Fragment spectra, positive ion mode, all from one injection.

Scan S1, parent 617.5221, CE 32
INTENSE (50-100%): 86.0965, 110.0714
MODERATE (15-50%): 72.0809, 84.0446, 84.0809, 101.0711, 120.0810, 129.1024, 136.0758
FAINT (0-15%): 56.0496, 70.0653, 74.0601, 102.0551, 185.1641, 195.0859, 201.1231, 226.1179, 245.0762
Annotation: Small ions: 136.0758 C8H10NO+, 129.1024 C6H13N2O+, 120.0810 C8H10N+, 110.0714 C5H8N3+, 102.0551 C4H8NO2+, 101.0711 C4H9N2O+, 86.0965 C5H12N+, 84.0809 C5H10N+, 84.0446 C4H6NO+, 74.0601 C3H8NO+, 72.0809 C4H10N+, 70.0653 C4H8N+, 56.0496 C3H6N+. Commonly read as 136.0758 (tyrosine immonium), 120.0810 (phenylalanine immonium), 110.0714 (histidine immonium), though other structures fit. No formula scored well. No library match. The spectrum may be mixed. Observed at 7.7 min.

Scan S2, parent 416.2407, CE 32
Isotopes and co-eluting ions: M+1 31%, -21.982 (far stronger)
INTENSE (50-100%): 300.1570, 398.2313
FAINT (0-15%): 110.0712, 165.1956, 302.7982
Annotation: Losses from the precursor: H2O to 398.2313. Small ions: 110.0712 C5H8N3+. Formula candidates: C22H35NNaO5+ 0.24. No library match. Observed at 7.7 min.

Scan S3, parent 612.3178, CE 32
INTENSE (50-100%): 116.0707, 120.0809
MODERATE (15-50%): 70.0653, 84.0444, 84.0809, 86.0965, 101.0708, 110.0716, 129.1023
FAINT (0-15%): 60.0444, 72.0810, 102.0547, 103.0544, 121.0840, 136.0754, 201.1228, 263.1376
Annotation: Small ions: 136.0754 C8H10NO+, 129.1023 C6H13N2O+, 120.0809 C8H10N+, 116.0707 C5H10NO2+, 110.0716 C5H8N3+, 102.0547 C4H8NO2+, 101.0708 C4H9N2O+, 86.0965 C5H12N+, 84.0809 C5H10N+, 84.0444 C4H6NO+, 72.0810 C4H10N+, 70.0653 C4H8N+, 60.0444 C2H6NO+. Commonly read as 120.0809 (phenylalanine immonium), 110.0716 (histidine immonium), 86.0965 (leucine or isoleucine immonium), though other structures fit. Formula candidates: C35H42N5O5+ 0.09. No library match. The spectrum may be mixed. Observed at 7.9 min.

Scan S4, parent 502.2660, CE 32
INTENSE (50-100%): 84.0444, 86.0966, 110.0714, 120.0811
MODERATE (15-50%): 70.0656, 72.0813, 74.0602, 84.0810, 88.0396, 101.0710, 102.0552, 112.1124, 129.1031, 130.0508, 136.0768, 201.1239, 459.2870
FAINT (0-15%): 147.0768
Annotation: Small ions: 147.0768 C5H11N2O3+, 120.0811 C8H10N+, 112.1124 C7H14N+, 110.0714 C5H8N3+, 102.0552 C4H8NO2+, 101.0710 C4H9N2O+, 88.0396 C3H6NO2+, 86.0966 C5H12N+, 84.0810 C5H10N+, 84.0444 C4H6NO+, 74.0602 C3H8NO+, 72.0813 C4H10N+, 70.0656 C4H8N+. Commonly read as 120.0811 (phenylalanine immonium), 110.0714 (histidine immonium), 86.0966 (leucine or isoleucine immonium), though other structures fit. No formula scored well. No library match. The spectrum may be mixed. Observed at 7.5 min.

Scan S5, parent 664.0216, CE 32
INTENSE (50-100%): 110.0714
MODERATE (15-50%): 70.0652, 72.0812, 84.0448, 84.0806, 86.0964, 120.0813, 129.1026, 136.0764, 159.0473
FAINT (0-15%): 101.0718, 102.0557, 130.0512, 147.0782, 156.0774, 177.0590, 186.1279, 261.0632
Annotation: Small ions: 129.1026 C6H13N2O+, 120.0813 C8H10N+, 110.0714 C5H8N3+, 86.0964 C5H12N+, 84.0806 C5H10N+, 84.0448 C4H6NO+, 72.0812 C4H10N+, 70.0652 C4H8N+. Commonly read as 120.0813 (phenylalanine immonium), 110.0714 (histidine immonium), 86.0964 (leucine or isoleucine immonium), though other structures fit. No formula scored well. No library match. The spectrum may be mixed. Observed at 7.4 min.

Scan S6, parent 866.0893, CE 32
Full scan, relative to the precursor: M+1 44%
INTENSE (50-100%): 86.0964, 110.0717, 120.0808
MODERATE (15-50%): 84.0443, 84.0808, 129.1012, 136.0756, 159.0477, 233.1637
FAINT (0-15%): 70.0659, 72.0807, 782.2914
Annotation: Small ions: 136.0756 C8H10NO+, 120.0808 C8H10N+, 110.0717 C5H8N3+, 86.0964 C5H12N+, 84.0808 C5H10N+, 84.0443 C4H6NO+, 72.0807 C4H10N+. Commonly read as 136.0756 (tyrosine immonium), 120.0808 (phenylalanine immonium), 110.0717 (histidine immonium), though other structures fit. No formula scored well. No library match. Observed at 7.8 min.

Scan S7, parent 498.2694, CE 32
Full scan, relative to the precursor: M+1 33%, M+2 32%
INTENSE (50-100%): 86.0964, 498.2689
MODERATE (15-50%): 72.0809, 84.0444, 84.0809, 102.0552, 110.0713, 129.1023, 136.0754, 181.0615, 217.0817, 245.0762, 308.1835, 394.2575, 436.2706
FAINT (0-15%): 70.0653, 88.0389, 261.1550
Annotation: Small ions: 136.0754 C8H10NO+, 129.1023 C6H13N2O+, 110.0713 C5H8N3+, 102.0552 C4H8NO2+, 88.0389 C3H6NO2+, 86.0964 C5H12N+, 84.0809 C5H10N+, 84.0444 C4H6NO+, 72.0809 C4H10N+, 70.0653 C4H8N+. Commonly read as 136.0754 (tyrosine immonium), 110.0713 (histidine immonium), 86.0964 (leucine or isoleucine immonium), though other structures fit. No formula scored well. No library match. Observed at 7.3 min.

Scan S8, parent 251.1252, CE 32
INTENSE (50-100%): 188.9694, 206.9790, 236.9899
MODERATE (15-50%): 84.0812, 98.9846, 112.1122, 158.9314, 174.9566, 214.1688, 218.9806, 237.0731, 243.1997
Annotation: Small ions: 112.1122 C7H14N+, 84.0812 C5H10N+. Commonly read as 84.0812 (lysine or pipecolate immonium), though other structures fit. No formula scored well. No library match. The spectrum may be mixed. Observed at 7.7 min.

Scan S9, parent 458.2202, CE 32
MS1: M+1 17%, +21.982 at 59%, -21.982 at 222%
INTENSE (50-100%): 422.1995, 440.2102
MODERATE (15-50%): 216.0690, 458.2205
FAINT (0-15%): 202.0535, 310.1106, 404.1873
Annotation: Tentative composition C22H36NO7S+. Observed at 7.3 min.
Peaks:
458.2205 C22H36NO7S+ precursor
440.2102 C22H34NO6S+ loss of H2O
422.1995 C22H32NO5S+ loss of 2 H2O
310.1106 C15H20NO4S+ loss of C7H16O3
216.0690 C9H14NO3S+
202.0535 C8H12NO3S+

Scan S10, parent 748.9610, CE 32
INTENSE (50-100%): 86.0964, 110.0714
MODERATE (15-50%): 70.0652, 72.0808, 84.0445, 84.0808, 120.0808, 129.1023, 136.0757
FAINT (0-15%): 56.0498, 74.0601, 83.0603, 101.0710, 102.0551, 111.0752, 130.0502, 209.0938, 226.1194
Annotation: Small ions: 136.0757 C8H10NO+, 130.0502 C5H8NO3+, 129.1023 C6H13N2O+, 120.0808 C8H10N+, 110.0714 C5H8N3+, 102.0551 C4H8NO2+, 101.0710 C4H9N2O+, 86.0964 C5H12N+, 84.0808 C5H10N+, 84.0445 C4H6NO+, 83.0603 C4H7N2+, 74.0601 C3H8NO+, 72.0808 C4H10N+, 70.0652 C4H8N+, 56.0498 C3H6N+. Commonly read as 136.0757 (tyrosine immonium), 120.0808 (phenylalanine immonium), 110.0714 (histidine immonium), though other structures fit. No formula scored well. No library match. Observed at 7.6 min.

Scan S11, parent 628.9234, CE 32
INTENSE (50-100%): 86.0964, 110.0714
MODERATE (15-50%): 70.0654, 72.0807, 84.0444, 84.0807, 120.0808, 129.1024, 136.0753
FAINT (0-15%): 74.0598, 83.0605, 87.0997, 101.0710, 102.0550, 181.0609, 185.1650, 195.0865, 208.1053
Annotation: Small ions: 129.1024 C6H13N2O+, 120.0808 C8H10N+, 110.0714 C5H8N3+, 102.0550 C4H8NO2+, 101.0710 C4H9N2O+, 86.0964 C5H12N+, 84.0807 C5H10N+, 84.0444 C4H6NO+, 83.0605 C4H7N2+, 74.0598 C3H8NO+, 72.0807 C4H10N+, 70.0654 C4H8N+. Commonly read as 120.0808 (phenylalanine immonium), 110.0714 (histidine immonium), 86.0964 (leucine or isoleucine immonium), though other structures fit. No formula scored well. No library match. Observed at 7.9 min.

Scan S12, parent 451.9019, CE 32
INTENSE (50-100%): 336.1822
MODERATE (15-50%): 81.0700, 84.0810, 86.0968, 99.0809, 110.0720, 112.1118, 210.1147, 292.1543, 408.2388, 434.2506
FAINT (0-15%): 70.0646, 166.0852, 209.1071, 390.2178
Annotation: Small ions: 112.1118 C7H14N+, 99.0809 C6H11O+, 86.0968 C5H12N+, 84.0810 C5H10N+, 81.0700 C6H9+, 70.0646 C4H8N+. Commonly read as 86.0968 (leucine or isoleucine immonium), 84.0810 (lysine or pipecolate immonium), though other structures fit. No formula scored well. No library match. The spectrum may be mixed. Observed at 8.0 min.

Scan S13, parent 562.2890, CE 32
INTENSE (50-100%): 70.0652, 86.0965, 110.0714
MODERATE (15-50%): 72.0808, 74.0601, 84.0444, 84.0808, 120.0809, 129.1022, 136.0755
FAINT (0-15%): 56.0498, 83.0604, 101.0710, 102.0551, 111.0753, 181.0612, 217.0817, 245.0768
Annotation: Small ions: 136.0755 C8H10NO+, 129.1022 C6H13N2O+, 120.0809 C8H10N+, 110.0714 C5H8N3+, 102.0551 C4H8NO2+, 101.0710 C4H9N2O+, 86.0965 C5H12N+, 84.0808 C5H10N+, 84.0444 C4H6NO+, 83.0604 C4H7N2+, 74.0601 C3H8NO+, 72.0808 C4H10N+, 70.0652 C4H8N+, 56.0498 C3H6N+. Commonly read as 136.0755 (tyrosine immonium), 120.0809 (phenylalanine immonium), 110.0714 (histidine immonium), though other structures fit. No formula scored well. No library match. Observed at 7.3 min.

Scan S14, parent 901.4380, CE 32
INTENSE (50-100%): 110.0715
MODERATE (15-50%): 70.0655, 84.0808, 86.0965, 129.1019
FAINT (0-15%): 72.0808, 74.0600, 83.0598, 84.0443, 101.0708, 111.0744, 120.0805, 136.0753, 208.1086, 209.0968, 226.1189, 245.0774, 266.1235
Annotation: Small ions: 120.0805 C8H10N+, 110.0715 C5H8N3+, 101.0708 C4H9N2O+, 86.0965 C5H12N+, 84.0808 C5H10N+, 84.0443 C4H6NO+, 74.0600 C3H8NO+, 72.0808 C4H10N+, 70.0655 C4H8N+. Commonly read as 110.0715 (histidine immonium), 86.0965 (leucine or isoleucine immonium), 84.0808 (lysine or pipecolate immonium), though other structures fit. No formula scored well. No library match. The spectrum may be mixed. Observed at 7.6 min.

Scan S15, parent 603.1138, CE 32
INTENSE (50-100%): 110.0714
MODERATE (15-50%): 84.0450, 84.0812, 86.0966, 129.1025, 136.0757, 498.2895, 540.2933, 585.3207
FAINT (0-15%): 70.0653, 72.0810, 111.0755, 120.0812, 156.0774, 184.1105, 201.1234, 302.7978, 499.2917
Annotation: Small ions: 136.0757 C8H10NO+, 129.1025 C6H13N2O+, 120.0812 C8H10N+, 110.0714 C5H8N3+, 86.0966 C5H12N+, 84.0812 C5H10N+, 84.0450 C4H6NO+, 72.0810 C4H10N+, 70.0653 C4H8N+. Commonly read as 136.0757 (tyrosine immonium), 110.0714 (histidine immonium), 86.0966 (leucine or isoleucine immonium), though other structures fit. No formula scored well. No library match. The spectrum may be mixed. Observed at 7.8 min.

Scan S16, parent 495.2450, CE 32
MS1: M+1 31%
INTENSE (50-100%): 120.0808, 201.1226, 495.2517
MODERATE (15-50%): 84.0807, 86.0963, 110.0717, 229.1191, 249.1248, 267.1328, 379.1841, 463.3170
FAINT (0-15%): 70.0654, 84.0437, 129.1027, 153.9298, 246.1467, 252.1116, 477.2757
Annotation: Small ions: 129.1027 C6H13N2O+, 120.0808 C8H10N+, 110.0717 C5H8N3+, 86.0963 C5H12N+, 84.0807 C5H10N+, 70.0654 C4H8N+. Commonly read as 120.0808 (phenylalanine immonium), 110.0717 (histidine immonium), 86.0963 (leucine or isoleucine immonium), though other structures fit. No formula scored well. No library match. Observed at 7.6 min.

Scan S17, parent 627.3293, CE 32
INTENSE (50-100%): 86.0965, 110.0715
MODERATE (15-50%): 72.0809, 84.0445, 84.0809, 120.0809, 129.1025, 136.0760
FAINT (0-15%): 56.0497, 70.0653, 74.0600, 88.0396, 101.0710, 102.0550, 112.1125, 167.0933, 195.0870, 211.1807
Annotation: Small ions: 136.0760 C8H10NO+, 129.1025 C6H13N2O+, 120.0809 C8H10N+, 112.1125 C7H14N+, 110.0715 C5H8N3+, 102.0550 C4H8NO2+, 101.0710 C4H9N2O+, 88.0396 C3H6NO2+, 86.0965 C5H12N+, 84.0809 C5H10N+, 84.0445 C4H6NO+, 74.0600 C3H8NO+, 72.0809 C4H10N+, 70.0653 C4H8N+, 56.0497 C3H6N+. Commonly read as 136.0760 (tyrosine immonium), 120.0809 (phenylalanine immonium), 110.0715 (histidine immonium), though other structures fit. No formula scored well. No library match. The spectrum may be mixed. Observed at 7.7 min.

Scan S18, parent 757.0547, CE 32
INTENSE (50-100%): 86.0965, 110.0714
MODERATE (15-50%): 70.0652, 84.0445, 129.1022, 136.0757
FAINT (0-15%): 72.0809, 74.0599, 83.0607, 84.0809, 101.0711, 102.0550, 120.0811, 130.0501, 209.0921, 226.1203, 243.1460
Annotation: Small ions: 136.0757 C8H10NO+, 129.1022 C6H13N2O+, 120.0811 C8H10N+, 110.0714 C5H8N3+, 102.0550 C4H8NO2+, 101.0711 C4H9N2O+, 86.0965 C5H12N+, 84.0809 C5H10N+, 84.0445 C4H6NO+, 83.0607 C4H7N2+, 74.0599 C3H8NO+, 72.0809 C4H10N+, 70.0652 C4H8N+. Commonly read as 136.0757 (tyrosine immonium), 110.0714 (histidine immonium), 86.0965 (leucine or isoleucine immonium), though other structures fit. No formula scored well. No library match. Observed at 7.6 min.

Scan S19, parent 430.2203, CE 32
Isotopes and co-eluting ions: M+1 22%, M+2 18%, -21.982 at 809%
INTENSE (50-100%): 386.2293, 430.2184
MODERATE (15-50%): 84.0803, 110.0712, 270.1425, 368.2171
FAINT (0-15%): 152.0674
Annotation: Likely formula C22H33NO6 ([M+Na]+, ion C22H33NNaO6+). Observed at 7.9 min.
Peaks:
430.2184 C22H33NNaO6+ precursor
386.2293 C21H33NNaO4+ loss of CO2
152.0674 C6H11NNaO2+
84.0803 C5H10N+

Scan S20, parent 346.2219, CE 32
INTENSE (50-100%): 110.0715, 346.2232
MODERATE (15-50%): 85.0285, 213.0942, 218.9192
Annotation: The ion is C17H32NO6+. A better scan would help confirm this. Observed at 7.3 min.

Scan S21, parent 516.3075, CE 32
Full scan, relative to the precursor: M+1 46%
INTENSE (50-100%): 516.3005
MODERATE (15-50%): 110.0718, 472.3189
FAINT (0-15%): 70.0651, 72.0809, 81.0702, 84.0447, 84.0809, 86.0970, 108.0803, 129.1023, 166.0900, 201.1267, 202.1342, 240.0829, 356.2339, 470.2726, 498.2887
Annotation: Losses from the precursor: CO2 to 472.3189. Small ions: 129.1023 C6H13N2O+, 110.0718 C5H8N3+, 86.0970 C5H12N+, 84.0809 C5H10N+, 84.0447 C4H6NO+, 81.0702 C6H9+, 72.0809 C4H10N+, 70.0651 C4H8N+. Commonly read as 110.0718 (histidine immonium), 86.0970 (leucine or isoleucine immonium), 84.0809 (lysine or pipecolate immonium), though other structures fit. No formula scored well. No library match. Observed at 8.0 min.

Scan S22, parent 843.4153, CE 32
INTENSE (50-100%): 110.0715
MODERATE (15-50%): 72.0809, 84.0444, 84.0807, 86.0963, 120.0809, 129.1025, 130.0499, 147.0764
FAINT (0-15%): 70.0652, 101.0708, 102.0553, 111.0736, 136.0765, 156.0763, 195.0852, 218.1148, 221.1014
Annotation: Small ions: 156.0763 C6H10N3O2+, 147.0764 C5H11N2O3+, 130.0499 C5H8NO3+, 129.1025 C6H13N2O+, 120.0809 C8H10N+, 110.0715 C5H8N3+, 102.0553 C4H8NO2+, 101.0708 C4H9N2O+, 86.0963 C5H12N+, 84.0807 C5H10N+, 84.0444 C4H6NO+, 72.0809 C4H10N+, 70.0652 C4H8N+. Commonly read as 120.0809 (phenylalanine immonium), 110.0715 (histidine immonium), 86.0963 (leucine or isoleucine immonium), though other structures fit. No formula scored well. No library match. The spectrum may be mixed. Observed at 8.0 min.

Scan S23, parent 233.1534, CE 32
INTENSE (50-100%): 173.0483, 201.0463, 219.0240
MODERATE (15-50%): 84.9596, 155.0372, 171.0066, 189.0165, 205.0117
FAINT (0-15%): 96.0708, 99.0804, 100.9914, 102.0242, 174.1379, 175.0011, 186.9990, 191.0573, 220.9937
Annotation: Tentative composition C15H21O2+. The call may need more than this one scan. Much of the strong signal is not assigned to this ion. The spectrum may be mixed. Observed at 7.6 min.

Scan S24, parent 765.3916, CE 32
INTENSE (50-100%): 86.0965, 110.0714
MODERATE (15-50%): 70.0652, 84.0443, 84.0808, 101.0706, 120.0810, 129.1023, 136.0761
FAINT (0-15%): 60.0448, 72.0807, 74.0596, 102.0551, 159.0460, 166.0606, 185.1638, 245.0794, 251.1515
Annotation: Small ions: 166.0606 C7H8N3O2+, 136.0761 C8H10NO+, 129.1023 C6H13N2O+, 120.0810 C8H10N+, 110.0714 C5H8N3+, 102.0551 C4H8NO2+, 101.0706 C4H9N2O+, 86.0965 C5H12N+, 84.0808 C5H10N+, 84.0443 C4H6NO+, 74.0596 C3H8NO+, 72.0807 C4H10N+, 70.0652 C4H8N+, 60.0448 C2H6NO+. Commonly read as 136.0761 (tyrosine immonium), 120.0810 (phenylalanine immonium), 110.0714 (histidine immonium), though other structures fit. No formula scored well. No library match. The spectrum may be mixed. Observed at 7.3 min.

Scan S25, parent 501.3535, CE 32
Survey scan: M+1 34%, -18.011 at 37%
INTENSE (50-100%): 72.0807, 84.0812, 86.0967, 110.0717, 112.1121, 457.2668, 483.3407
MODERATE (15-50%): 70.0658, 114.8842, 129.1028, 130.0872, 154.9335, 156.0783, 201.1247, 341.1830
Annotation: Small ions: 129.1028 C6H13N2O+, 112.1121 C7H14N+, 110.0717 C5H8N3+, 86.0967 C5H12N+, 84.0812 C5H10N+, 72.0807 C4H10N+. Commonly read as 110.0717 (histidine immonium), 86.0967 (leucine or isoleucine immonium), 84.0812 (lysine or pipecolate immonium), though other structures fit. No formula scored well. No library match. Observed at 7.8 min.

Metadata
Species: Homo sapiens
MS platform: Thermo Q Exactive HF-X Orbitrap
Birth outcome: Not-live birth
Clinical group: normal semen quality
Material: seminal plasma
Run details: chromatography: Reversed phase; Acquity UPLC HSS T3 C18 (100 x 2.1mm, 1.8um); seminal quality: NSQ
Title: Sperm Environmental Epigenetics and Development Study (SEEDS)
Repository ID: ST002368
